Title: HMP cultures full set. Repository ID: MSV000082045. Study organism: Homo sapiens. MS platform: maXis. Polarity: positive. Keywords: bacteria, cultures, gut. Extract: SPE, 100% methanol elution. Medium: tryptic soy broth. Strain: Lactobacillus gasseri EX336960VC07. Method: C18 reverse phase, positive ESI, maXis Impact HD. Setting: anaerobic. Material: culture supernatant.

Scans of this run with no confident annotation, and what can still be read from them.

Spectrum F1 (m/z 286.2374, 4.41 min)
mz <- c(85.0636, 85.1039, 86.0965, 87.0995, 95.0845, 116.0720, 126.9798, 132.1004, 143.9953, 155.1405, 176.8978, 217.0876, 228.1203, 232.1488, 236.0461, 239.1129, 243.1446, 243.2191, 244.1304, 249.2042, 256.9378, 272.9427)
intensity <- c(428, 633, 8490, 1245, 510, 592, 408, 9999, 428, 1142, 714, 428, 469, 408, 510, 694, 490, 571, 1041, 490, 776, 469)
ann <- c("C5H9O+", NA, "C5H12N+", NA, "C7H11+", NA, NA, "C6H14NO2+", NA, NA, NA, NA, NA, NA, NA, NA, NA, NA, NA, NA, NA, NA)
What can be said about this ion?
C16H32NO3+; most likely C16H31NO3 as [M+H]+. No structure assigned. A better scan would help confirm this. (p = 0.74)

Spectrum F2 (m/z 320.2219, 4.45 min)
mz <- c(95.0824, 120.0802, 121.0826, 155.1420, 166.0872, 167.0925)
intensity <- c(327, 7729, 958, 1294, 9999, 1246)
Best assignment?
The ion is C19H30NO3+. A better scan would help confirm this.

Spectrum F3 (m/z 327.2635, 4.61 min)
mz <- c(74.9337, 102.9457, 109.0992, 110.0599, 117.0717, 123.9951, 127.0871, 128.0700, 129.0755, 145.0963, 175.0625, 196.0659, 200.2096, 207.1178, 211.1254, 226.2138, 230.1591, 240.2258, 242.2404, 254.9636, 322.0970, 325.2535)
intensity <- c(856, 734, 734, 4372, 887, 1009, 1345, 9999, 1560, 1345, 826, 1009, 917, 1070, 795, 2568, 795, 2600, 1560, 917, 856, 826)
ann <- c(NA, NA, NA, "C6H8NO+", NA, NA, "C6H11N2O+", "C6H10NO2+", NA, "C6H13N2O2+", NA, NA, NA, NA, NA, NA, NA, NA, NA, NA, NA, NA)
Identity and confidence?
C18H35N2O3+; most likely C18H34N2O3 as [M+H]+. No structure assigned. (p = 0.83)

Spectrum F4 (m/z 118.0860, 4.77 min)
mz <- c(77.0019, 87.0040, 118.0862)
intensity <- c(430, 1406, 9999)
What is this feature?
Tentative composition C5H12NO2+. A better scan would help confirm this.

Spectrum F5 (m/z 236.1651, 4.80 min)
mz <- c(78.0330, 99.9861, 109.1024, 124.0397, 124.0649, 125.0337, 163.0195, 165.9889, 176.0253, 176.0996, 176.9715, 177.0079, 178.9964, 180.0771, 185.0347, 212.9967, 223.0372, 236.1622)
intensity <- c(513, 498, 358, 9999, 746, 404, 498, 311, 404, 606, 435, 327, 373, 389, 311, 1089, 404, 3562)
ann <- c("C5H4N+", NA, NA, "C6H6NO2+", NA, NA, NA, NA, NA, NA, NA, NA, NA, NA, NA, NA, NA, "C14H22NO2+ (precursor)")
Best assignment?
C14H22NO2+; most likely C14H21NO2 as [M+H]+. No structure assigned. (p = 0.78).
Candidates for C14H21NO2 [M+H]+, with the chance of each: octyl pyridine-4-carboxylate, CCCCCCCCOC(=O)c1ccncc1: 0.11 | 2-methyl-heptyl isonicotinate, CCCCCC(C)COC(=O)c1ccncc1: 0.07 | other: 0.82

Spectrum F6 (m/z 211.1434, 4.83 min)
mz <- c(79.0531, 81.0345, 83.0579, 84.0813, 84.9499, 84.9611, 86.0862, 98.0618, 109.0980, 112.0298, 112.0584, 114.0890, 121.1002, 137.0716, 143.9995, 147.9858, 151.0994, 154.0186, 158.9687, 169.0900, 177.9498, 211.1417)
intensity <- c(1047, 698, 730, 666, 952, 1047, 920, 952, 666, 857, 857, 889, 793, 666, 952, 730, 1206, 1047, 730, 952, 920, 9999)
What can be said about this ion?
Tentative composition C11H19N2O2+.

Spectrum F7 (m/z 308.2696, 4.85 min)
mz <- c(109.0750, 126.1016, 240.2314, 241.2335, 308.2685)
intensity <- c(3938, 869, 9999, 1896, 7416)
ann <- c("C6H9N2+", "C6H12N3+", "C15H30NO+ (C3H4N2 lost)", NA, "C18H34N3O+ (precursor)")
Which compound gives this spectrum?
Tentative composition C18H34N3O+. A better scan would help confirm this. (p = 0.73).
Candidates for C18H33N3O [M+H]+, with the chance of each: N-(3-imidazol-1-ylpropyl)dodecanamide, CCCCCCCCCCCC(=O)NCCCn1ccnc1: 0.24 | other: 0.76

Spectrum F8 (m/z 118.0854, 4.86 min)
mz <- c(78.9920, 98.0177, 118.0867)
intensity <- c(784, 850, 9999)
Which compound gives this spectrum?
Tentative composition C5H12NO2+. A better scan would help confirm this.

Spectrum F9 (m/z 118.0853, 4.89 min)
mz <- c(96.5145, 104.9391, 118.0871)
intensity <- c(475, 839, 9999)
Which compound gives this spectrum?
Tentative composition C5H12NO2+. A better scan would help confirm this.

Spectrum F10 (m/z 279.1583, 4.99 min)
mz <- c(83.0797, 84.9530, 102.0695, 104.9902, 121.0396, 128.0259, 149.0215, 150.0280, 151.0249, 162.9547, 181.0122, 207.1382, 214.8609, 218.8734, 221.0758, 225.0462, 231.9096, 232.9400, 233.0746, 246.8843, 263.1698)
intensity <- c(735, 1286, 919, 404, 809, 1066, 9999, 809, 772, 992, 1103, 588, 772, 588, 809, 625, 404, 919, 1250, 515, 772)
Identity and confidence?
C16H23O4+; most likely C16H22O4 as [M+H]+. No structure assigned. Some main peaks are unassigned, so the spectrum may be mixed.

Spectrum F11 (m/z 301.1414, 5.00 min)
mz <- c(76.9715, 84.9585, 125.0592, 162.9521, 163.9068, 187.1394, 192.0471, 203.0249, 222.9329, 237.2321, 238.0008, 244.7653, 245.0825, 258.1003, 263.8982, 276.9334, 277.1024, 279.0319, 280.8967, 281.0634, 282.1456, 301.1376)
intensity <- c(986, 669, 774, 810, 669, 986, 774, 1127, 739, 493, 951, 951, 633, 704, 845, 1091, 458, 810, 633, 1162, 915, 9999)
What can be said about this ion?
Tentative composition C16H22NaO4+. A better scan would help confirm this.

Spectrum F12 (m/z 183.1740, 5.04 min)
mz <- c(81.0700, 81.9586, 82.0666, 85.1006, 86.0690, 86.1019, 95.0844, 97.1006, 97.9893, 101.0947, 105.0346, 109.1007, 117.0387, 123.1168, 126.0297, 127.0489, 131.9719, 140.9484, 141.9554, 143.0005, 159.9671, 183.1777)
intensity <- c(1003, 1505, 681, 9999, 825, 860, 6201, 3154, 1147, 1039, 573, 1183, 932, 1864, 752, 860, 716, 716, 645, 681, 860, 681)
ann <- c("C6H9+", NA, NA, "C6H13+ (C6H10O lost)", NA, NA, "C7H11+ (C5H12O lost)", "C7H13+ (C5H10O lost)", NA, "C6H13O+ (C6H10 lost)", NA, "C8H13+ (C4H10O lost)", NA, "C9H15+ (C3H8O lost)", NA, NA, NA, NA, NA, NA, NA, NA)
What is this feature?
C12H23O+; most likely C12H22O as [M+H]+. No structure assigned. (p = 0.90).
Candidates for C12H22O [M+H]+, with the chance of each: Geosmin, CC1CCCC2(C)CCCCC12O: 0.36 | 2-cyclohex-2-en-1-yl-2-methylpentan-3-ol, CCC(O)C(C)(C)C1C=CCCC1: 0.04 | 4a,5-dimethyl-2,3,4,5,6,7,8,8a-octahydro-1H-naphthalen-2-ol, CC1CCCC2CC(O)CCC12C: 0.04 | other: 0.56

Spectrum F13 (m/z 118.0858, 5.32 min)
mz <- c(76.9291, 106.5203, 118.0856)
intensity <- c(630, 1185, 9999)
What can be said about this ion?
Tentative composition C5H12NO2+. A better scan would help confirm this.

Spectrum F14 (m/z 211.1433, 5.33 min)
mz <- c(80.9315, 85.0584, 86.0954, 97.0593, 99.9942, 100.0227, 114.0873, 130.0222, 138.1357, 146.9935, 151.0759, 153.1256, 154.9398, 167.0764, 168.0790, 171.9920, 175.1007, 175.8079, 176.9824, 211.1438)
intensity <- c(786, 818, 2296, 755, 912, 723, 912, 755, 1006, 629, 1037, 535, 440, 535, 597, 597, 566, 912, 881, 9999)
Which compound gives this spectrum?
The ion is C11H19N2O2+. A better scan would help confirm this.

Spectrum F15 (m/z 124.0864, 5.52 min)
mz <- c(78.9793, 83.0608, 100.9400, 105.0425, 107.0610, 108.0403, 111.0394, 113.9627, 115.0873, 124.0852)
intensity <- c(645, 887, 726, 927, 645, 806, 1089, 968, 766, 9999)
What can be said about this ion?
Tentative composition C6H10N3+.
